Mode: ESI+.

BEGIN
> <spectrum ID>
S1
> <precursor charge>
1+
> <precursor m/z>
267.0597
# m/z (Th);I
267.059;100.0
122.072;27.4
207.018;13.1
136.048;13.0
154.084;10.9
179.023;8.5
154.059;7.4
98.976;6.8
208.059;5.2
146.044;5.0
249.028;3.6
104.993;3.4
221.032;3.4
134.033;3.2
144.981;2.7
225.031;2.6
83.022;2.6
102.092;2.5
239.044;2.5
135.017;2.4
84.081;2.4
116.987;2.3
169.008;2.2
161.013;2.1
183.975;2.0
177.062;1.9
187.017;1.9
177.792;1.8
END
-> Fragments with one fitting formula: 84.081 C5H10N+. Formula: undetermined. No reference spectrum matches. It comes off at 25 s.

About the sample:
Source: Mus musculus
Acquired on: Q Exactive
Extract: methanol-water (4:1)
Health: healthy
Material: feces
Method: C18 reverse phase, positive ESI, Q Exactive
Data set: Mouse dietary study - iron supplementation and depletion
